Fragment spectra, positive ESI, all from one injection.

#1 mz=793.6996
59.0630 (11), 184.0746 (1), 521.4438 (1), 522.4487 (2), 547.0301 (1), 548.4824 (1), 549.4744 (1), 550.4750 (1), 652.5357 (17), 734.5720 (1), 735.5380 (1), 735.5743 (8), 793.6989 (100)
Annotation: Best ion formula, uncertain: C48H93N2O6+. This ion alone may not settle the call. Elutes at 584 s.

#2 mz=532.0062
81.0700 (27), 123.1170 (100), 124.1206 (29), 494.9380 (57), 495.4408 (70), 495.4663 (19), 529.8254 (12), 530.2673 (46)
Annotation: Fragments with one fitting formula: 123.1170 C9H15+, 81.0700 C6H9+. Elutes at 587 s.

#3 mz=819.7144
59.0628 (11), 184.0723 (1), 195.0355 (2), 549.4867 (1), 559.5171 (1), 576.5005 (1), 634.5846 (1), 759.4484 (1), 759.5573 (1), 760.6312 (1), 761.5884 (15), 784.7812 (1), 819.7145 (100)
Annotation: Best ion formula, uncertain: C50H95N2O6+. This ion alone may not settle the call. Elutes at 591 s.

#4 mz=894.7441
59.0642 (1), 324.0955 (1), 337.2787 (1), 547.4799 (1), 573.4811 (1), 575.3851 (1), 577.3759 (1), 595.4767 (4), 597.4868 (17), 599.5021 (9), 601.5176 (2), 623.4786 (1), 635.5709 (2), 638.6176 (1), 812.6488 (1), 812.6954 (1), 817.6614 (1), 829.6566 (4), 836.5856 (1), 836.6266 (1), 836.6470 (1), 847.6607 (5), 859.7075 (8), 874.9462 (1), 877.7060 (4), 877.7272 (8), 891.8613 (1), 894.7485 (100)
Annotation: Best ion formula, uncertain: C57H98NO6+. What was isolated is the M+2 isotope of that ion. Elutes at 598 s.

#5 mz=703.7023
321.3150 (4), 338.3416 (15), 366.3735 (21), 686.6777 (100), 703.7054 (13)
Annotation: Losses from the precursor: NH3 to 686.6777. Candidate ion formulas, none certain: C46H91N2O2+ 0.84; C44H92N2NaO2+ 0.15. If C46H91N2O2+: fragments: 686.6777 C46H88NO2+, 366.3735 C24H48NO+, 338.3416 C22H44NO+, 321.3150 C22H41O+. Elutes at 610 s.

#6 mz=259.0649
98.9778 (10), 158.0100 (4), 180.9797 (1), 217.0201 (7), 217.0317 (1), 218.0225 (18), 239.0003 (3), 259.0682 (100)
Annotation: Likely iron adduct ion: FeC13H17NO+. Elutes at 612 s.

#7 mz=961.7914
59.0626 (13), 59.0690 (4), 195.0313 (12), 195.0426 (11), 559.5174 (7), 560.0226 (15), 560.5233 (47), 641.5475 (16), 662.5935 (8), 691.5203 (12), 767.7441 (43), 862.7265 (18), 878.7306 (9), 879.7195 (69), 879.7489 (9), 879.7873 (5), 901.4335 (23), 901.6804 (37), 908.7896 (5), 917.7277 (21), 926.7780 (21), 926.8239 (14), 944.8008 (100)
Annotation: The ion is C61H105N2O6+. This ion alone may not settle the call. Elutes at 614 s.

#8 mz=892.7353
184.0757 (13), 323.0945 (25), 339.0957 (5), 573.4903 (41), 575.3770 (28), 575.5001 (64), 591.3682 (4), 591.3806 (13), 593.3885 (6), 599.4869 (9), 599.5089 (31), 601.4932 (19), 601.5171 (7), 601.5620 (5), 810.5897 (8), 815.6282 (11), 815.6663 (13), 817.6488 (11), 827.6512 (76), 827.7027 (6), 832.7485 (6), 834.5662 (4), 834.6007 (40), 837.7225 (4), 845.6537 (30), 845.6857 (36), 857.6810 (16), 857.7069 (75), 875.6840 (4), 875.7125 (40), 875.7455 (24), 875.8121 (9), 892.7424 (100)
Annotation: Best ion formula, uncertain: C57H98NO6+. Elutes at 616 s.

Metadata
Organism: Mus musculus
Material: Retina
Health: diabetic
Genotype: db/db diabetic
Method: positive ion mode
Study: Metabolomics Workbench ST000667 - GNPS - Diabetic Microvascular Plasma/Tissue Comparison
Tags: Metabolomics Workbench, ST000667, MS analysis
